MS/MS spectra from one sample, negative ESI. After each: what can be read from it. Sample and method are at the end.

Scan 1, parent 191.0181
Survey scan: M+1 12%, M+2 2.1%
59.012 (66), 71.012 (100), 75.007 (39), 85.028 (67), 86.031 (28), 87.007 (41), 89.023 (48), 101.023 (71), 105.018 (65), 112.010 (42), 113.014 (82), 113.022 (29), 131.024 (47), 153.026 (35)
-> Best ion formula, uncertain: C6H7O7-. A better scan would help confirm this. Much of the strong signal is not assigned to this ion. RT 368 s. Energy setting: 35.

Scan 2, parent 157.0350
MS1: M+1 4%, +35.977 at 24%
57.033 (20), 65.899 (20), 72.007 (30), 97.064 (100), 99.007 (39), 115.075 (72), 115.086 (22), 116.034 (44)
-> Ion formula C4H5N4O3-; adduct and structure open. A better scan would help confirm this. Much of the strong signal is not assigned to this ion. RT 427 s. Energy setting: 35.

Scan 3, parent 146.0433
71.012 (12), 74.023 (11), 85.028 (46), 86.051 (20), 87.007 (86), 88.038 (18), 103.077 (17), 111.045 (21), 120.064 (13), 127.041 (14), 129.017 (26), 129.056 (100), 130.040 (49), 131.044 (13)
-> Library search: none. No formula scored well. The spectrum may be mixed. RT 437 s. Energy setting: 35.

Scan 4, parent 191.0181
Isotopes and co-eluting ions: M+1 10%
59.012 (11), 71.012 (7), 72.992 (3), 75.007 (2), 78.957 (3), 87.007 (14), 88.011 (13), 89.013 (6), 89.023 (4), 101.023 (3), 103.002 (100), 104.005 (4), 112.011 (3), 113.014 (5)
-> C6H7O7-; most likely C6H8O7 as [M-H]-. No structure assigned. Much of the strong signal is not assigned to this ion. RT 495 s. Energy setting: 35.

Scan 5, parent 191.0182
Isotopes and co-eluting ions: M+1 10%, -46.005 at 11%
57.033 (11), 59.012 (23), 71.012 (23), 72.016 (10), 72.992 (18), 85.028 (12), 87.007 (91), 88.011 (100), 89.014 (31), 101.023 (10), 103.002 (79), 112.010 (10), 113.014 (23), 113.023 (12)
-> Best ion formula, uncertain: C6H7O7-. Much of the strong signal is not assigned to this ion. RT 520 s. Energy setting: 35.

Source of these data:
Organism: Mus musculus
Mass spectrometer: Thermo Q Exactive Orbitrap
Study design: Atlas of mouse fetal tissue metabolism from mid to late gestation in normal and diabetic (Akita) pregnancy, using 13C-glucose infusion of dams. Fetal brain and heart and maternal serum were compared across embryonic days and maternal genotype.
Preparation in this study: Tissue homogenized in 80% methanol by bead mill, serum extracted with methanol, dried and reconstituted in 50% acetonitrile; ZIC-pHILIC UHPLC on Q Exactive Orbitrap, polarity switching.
Run details: treatment: 13C-glucose infusion of dam for 3 hours; time: embryonic day 12; material: maternal serum; health: normal pregnancy (euglycemic); genotype: wild type dam
Dataset: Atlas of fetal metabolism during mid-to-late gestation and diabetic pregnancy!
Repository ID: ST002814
